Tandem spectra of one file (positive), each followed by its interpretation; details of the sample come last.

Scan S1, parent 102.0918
53.0031:169 58.0659:141[C3H8N+] 59.0500:999[C3H7O+] 60.0452:210[C2H6NO+] 60.0533:81 60.0815:49[C3H10N+] 61.0292:398 72.0814:57[C4H10N+] 74.0971:384[C4H12N+] 84.0894:84 102.0918:162[C5H12NO+ precursor]
Call: Ion formula probably C5H12NO+. Possibly formed in the source. (p = 0.90). Observed at 10.6 min.

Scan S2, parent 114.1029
55.0188:65 56.0503:80[C3H6N+] 58.0660:186[C3H8N+] 70.0660:56[C4H8N+] 71.0611:999[C3H7N2+] 72.0451:65 88.9372:90 96.0813:202 114.1028:707[C5H12N3+ precursor]
Call: C5H12N3+; most likely C5H11N3 as [M+H]+. No structure assigned. (p = 0.73). Observed at 10.5 min.

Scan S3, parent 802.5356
67.0550:150[C5H7+] 71.0737:76 79.0549:100[C6H7+] 81.0705:181[C6H9+] 86.0970:532[C5H12N+] 91.0548:50[C7H7+] 93.0704:109[C7H9+] 95.0860:147[C7H11+] 107.0857:54[C8H11+] 109.1013:58[C8H13+] 121.1014:55[C9H13+] 146.9817:999[C2H5NaO4P+] 184.0734:278 597.4883:81 619.4700:256 620.4715:47 743.4623:183[C41H69NaO8P+] 802.5349:690[C44H78NNaO8P+ precursor]
Call: The ion is C44H78NNaO8P+. Likely class: Glycerophospholipids. (p = 0.97). Observed at 10.6 min.

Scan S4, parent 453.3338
92.0207:42 187.0365:999[C9H8NaO3+] 413.2657:183 453.3336:718[C28H46NaO3+ precursor]
Call: C28H46NaO3+; most likely C28H46O3 as [M+Na]+. No structure assigned. Another ion of the same compound would help confirm this. (p = 0.71). Observed at 10.6 min.

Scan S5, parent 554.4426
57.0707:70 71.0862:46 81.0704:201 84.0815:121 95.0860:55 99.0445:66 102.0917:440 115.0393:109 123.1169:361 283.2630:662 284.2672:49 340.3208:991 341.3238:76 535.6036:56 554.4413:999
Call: The ion is C32H60NO6+. Observed at 10.6 min.

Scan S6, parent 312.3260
51.0228:38[C4H3+] 57.0707:57[C4H9+] 66.9831:45 73.0289:55 76.0764:285[C3H10NO+] 82.0629:41 91.0546:52 95.0862:57[C7H11+] 97.1015:53[C7H13+] 111.1173:51[C8H15+] 116.9682:62 118.0864:207 195.0363:66 209.1167:55 237.0849:55 237.1123:54 282.3159:299[C19H40N+] 312.3262:999[C20H42NO+ precursor]
Call: The ion is C20H42NO+. This scan alone may not settle the call. (p = 0.91). Observed at 10.6 min.

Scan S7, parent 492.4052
57.0708:379[C4H9+] 59.0611:95 60.0816:271 71.0863:999[C5H11+] 83.0864:47[C6H11+] 85.1018:992[C6H13+] 92.0173:64 92.0226:232 99.1171:97[C7H15+] 100.1125:353 101.1161:61 141.1638:314[C10H21+] 149.0232:767[C8H5O3+] 289.1801:73 392.3450:52 401.3768:49 447.3485:75[C28H47O4+] 492.4076:53[C30H54NO4+ precursor]
Call: Ion formula probably C30H54NO4+. (p = 0.82). Observed at 10.4 min.

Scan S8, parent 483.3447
57.0707:127[C4H9+] 62.0866:18 71.0861:126[C5H11+] 73.0292:32[C3H5O2+] 77.9080:16 85.1017:85[C6H13+] 89.0601:30 99.1169:20[C7H15+] 101.0603:78[C5H9O2+] 111.0443:79[C6H7O2+] 115.0117:19 129.0548:118[C6H9O3+] 147.0658:41[C6H11O4+] 187.1394:19 242.1380:19 297.2425:39[C18H33O3+] 374.8384:18 483.3446:999[C29H48NaO4+ precursor]
Call: C29H48NaO4+; most likely C29H48O4 as [M+Na]+. No structure assigned. Another ion of the same compound would help confirm this. (p = 0.87). Observed at 10.5 min.

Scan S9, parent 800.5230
57.0707:44[C4H9+] 71.0737:83 86.0970:502[C5H12N+] 91.0547:40[C7H7+] 124.9998:114 146.9817:423[C2H5NaO4P+] 184.0733:999 217.0180:424 218.0216:51 411.0427:80 412.0492:48 617.4545:188 741.4516:153[C41H67NaO8P+]
Call: Ion formula probably C44H76NNaO8P+. (p = 0.81). Observed at 10.4 min.

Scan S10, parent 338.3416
57.0707:132[C4H9+] 69.0707:273[C5H9+] 71.0860:138[C5H11+] 81.0704:132[C6H9+] 83.0862:278[C6H11+] 92.0179:59 92.0238:136 95.0859:178[C7H11+] 97.1018:127[C7H13+] 100.0760:71[C5H10NO+] 111.1171:60[C8H15+] 123.0244:60 123.1169:54[C9H15+] 135.1172:63[C10H15+] 296.3311:53 303.3045:60 321.3158:116[C22H41O+] 338.3416:999[C22H44NO+ precursor]
Call: A weak lead: FA 22:1 amide, C22H43NO, [M+H]+. (p = 0.55). Observed at 10.6 min.

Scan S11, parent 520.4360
59.0612:326 60.0816:943 74.0971:305 87.0445:67[C4H7O2+] 89.0602:999 100.1122:47 104.1073:88 133.0858:479 177.1125:84 184.0736:85 264.2680:150 472.0788:54 474.2408:41 503.3077:442 520.4402:251[C32H58NO4+ precursor]
Call: Ion formula probably C32H58NO4+. The call may need more than this one scan. (p = 0.55). Observed at 10.5 min.

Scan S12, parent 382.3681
57.0707:40[C4H9+] 58.0659:106[C3H8N+] 60.0452:184[C2H6NO+] 69.0705:30[C5H9+] 71.0863:47[C5H11+] 85.0653:116[C5H9O+] 85.1017:42[C6H13+] 86.0603:34[C4H8NO+] 87.0446:36[C4H7O2+] 92.0231:111 128.1075:31[C7H14NO+] 282.3161:40[C19H40N+] 296.3331:40[C20H42N+] 298.3106:50[C19H40NO+] 338.3416:33 340.3562:134 341.3618:49 382.3673:999[C24H48NO2+ precursor]
Call: Ion formula probably C24H48NO2+. (p = 0.84). Observed at 10.5 min.

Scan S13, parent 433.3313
57.0707:425[C4H9+] 71.0863:999[C5H11+] 85.1017:853[C6H13+] 89.0602:322 92.0207:155 97.1019:67[C7H13+] 116.9682:48 119.0856:82[C9H11+] 133.0858:207 149.0232:961[C8H5O3+] 151.0755:64[C9H11O2+] 165.0908:55[C10H13O2+] 166.0947:45 167.0705:280[C9H11O3+] 168.0735:170 195.0364:61 238.9996:324 415.2539:147
Call: C27H45O4+; most likely C27H44O4 as [M+H]+. No structure assigned. (p = 0.86). Observed at 10.5 min.
Ranked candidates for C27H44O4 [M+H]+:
- CC(C)CCCCCCCOC(=O)c1ccccc1C(=O)OCCCCCCC(C)C, p=0.14
- 2-O-decyl 1-O-nonyl benzene-1,2-dicarboxylate, CCCCCCCCCCOC(=O)c1ccccc1C(=O)OCCCCCCCCC, p=0.09
- none of these, p=0.77

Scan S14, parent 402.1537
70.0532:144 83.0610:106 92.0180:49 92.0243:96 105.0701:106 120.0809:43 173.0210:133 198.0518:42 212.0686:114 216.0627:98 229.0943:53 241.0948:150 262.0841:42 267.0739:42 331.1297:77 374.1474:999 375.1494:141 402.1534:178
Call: Fragments with one fitting formula: 105.0701 C8H9+, 92.0243 C4H2N3+, 83.0610 C4H7N2+. No confident formula. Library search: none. Observed at 10.5 min.

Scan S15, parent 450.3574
57.0707:141[C4H9+] 59.0611:177 60.0816:999 71.0862:165[C5H11+] 72.0896:55 85.1019:153[C6H13+] 86.1051:65 92.0222:56 149.0233:359[C8H5O3+] 150.0264:100 151.0282:56 165.0901:55 166.0945:57 431.3822:111
Call: Ion formula probably C27H48NO4+. Another ion of the same compound would help confirm this. (p = 0.81). Observed at 10.5 min.

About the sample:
Species: Homo sapiens
MS platform: Q-Exactive MS
Study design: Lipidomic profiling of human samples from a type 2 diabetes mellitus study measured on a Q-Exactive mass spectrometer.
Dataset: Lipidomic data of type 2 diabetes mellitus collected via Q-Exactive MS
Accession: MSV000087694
